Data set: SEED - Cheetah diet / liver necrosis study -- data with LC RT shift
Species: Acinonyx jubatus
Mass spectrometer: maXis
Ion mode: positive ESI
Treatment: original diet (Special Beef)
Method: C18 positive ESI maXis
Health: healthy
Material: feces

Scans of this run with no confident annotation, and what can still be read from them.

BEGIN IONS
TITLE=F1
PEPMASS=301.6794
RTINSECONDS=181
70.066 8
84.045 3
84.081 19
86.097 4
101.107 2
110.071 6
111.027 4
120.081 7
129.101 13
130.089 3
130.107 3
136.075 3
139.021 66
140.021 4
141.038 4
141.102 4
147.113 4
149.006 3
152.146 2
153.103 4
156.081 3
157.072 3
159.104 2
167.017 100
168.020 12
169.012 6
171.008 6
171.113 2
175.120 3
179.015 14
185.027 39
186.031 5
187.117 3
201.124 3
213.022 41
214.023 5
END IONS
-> By mass alone: 84.081 C5H10N+. Possible markers: 84.081 (lysine or pipecolate immonium).

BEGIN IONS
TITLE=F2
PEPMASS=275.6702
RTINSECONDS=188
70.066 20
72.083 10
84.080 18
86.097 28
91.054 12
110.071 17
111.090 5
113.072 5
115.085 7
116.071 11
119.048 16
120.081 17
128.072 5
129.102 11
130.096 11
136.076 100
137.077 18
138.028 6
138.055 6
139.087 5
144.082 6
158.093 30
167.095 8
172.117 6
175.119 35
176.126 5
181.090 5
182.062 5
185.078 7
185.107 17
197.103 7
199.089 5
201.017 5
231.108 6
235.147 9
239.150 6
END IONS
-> By mass alone: 70.066 C4H8N+. Possible markers: 70.066 (proline immonium).

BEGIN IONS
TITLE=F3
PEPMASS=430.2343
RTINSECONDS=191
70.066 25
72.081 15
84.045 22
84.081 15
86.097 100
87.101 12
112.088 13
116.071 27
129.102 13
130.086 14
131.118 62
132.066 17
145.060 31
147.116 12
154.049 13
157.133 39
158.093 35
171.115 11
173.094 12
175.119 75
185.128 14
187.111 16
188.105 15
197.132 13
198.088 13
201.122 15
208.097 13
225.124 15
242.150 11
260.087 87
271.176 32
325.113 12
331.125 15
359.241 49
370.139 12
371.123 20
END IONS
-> By mass alone: 158.093 C6H12N3O2+, 132.066 C5H10NO3+, 131.118 C6H15N2O+, 116.071 C5H10NO2+, 86.097 C5H12N+, 84.081 C5H10N+, 72.081 C4H10N+, 70.066 C4H8N+. Possible markers: 86.097 (leucine or isoleucine immonium), 70.066 (proline immonium).

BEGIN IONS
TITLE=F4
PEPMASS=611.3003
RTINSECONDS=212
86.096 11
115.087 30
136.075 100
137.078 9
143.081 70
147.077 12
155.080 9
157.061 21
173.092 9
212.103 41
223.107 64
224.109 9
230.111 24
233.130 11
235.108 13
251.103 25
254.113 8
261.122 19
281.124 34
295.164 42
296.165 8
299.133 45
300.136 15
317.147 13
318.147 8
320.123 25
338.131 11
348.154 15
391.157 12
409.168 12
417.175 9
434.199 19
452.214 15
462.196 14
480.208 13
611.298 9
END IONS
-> By mass alone: 173.092 C7H13N2O3+, 157.061 C6H9N2O3+, 147.077 C5H11N2O3+, 115.087 C5H11N2O+, 86.096 C5H12N+.

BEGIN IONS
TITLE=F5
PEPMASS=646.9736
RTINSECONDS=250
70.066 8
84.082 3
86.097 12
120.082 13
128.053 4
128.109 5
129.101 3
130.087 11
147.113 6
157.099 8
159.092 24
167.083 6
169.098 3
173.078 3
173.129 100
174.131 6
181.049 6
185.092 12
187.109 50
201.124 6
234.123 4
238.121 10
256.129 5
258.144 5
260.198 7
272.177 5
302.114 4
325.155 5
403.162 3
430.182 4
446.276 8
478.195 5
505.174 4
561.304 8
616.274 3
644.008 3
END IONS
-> By mass alone: 159.092 C10H11N2+, 147.113 C6H15N2O2+, 130.087 C6H12NO2+, 120.082 C8H10N+, 86.097 C5H12N+. Possible markers: 159.092 (tryptophan immonium).

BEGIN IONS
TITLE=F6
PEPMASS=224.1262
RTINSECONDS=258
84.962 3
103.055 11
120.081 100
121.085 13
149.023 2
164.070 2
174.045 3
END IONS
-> C10H19NNaO3+; most likely C10H19NO3 as [M+Na]+. No structure assigned. Another ion of the same compound would help confirm this.
Assigned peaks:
  120.081: C8H10N+
  103.055: C8H7+

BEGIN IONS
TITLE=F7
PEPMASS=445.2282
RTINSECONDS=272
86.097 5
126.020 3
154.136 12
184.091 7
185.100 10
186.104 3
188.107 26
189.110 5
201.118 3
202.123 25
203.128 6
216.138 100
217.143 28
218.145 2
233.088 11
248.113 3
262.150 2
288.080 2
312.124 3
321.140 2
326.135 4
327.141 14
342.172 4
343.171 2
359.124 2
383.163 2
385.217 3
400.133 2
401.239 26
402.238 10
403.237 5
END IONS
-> Precursor loses CO2 to 401.239. By mass alone: 86.097 C5H12N+.

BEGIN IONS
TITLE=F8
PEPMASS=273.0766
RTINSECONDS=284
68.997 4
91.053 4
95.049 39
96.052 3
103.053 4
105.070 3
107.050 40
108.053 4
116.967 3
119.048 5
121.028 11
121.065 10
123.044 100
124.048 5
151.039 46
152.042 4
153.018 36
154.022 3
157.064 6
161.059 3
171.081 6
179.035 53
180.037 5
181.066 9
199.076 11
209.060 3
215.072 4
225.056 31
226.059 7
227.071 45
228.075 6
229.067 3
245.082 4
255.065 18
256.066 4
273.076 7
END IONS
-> [M+H]+ of C15H12O5; best candidate, uncertain: BIDD:ER0071, O=C1c2c(O)cc(O)cc2OCC1c1ccc(O)cc1. Class: Isoflavonoids.
Possible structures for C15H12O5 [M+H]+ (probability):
  51% BIDD:ER0071, O=C1c2c(O)cc(O)cc2OCC1c1ccc(O)cc1
  18% 6-Hydroxydihydrodaidzein, O=C1c2cc(O)c(O)cc2OCC1c1ccc(O)cc1
  5% 8-Hydroxydihydrodaidzein, O=C1c2ccc(O)c(O)c2OCC1c1ccc(O)cc1
  4% 7,8-dihydroxy-3-(4-hydroxyphenyl)-3,4-dihydrochromen-2-one, O=C1Oc2c(ccc(O)c2O)CC1c1ccc(O)cc1
  22% not listed
Assigned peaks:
  273.076: C15H13O5+ precursor
  255.065: C15H11O4+ (loss of H2O)
  227.071: C14H11O3+ (loss of CH2O2)
  225.056: C14H9O3+ (loss of CH4O2)
  199.076: C13H11O2+ (loss of C2H2O3)
  179.035: C9H7O4+ (loss of C6H6O)
  171.081: C12H11O+
  157.064: C11H9O+
  153.018: C7H5O4+
  151.039: C8H7O3+
  123.044: C7H7O2+
  121.065: C8H9O+
  121.028: C7H5O2+
  119.048: C8H7O+
  107.050: C7H7O+
  95.049: C6H7O+
  68.997: C3HO2+

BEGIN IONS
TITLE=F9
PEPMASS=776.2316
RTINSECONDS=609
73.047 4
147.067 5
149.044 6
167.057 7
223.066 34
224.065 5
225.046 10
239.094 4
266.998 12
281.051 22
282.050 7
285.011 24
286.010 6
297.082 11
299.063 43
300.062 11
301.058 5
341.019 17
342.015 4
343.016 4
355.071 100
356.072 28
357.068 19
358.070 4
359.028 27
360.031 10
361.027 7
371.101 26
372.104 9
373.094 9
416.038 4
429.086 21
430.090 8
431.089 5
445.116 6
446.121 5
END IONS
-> By mass alone: 167.057 C6H7N4O2+, 147.067 C7H7N4+.

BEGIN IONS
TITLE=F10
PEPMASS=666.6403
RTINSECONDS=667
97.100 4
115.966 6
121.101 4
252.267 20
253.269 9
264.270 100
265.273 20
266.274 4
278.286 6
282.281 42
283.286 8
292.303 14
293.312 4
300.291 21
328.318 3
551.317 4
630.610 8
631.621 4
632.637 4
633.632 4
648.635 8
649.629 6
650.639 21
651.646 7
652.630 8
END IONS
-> Tentatively the lipid Cer 42:1;O3 (C42H83NO4, [M+H]+).
Assigned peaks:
  300.291: C18H38NO2+
  282.281: C18H36NO+
  278.286: C19H36N+
  264.270: C18H34N+
  121.101: C9H13+

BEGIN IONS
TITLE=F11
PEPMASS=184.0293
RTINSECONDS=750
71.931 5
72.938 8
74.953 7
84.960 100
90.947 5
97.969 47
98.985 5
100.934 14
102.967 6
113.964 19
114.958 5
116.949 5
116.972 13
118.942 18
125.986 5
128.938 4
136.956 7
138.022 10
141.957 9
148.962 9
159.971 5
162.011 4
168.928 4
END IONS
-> Likely inorganic or metal-containing ion.
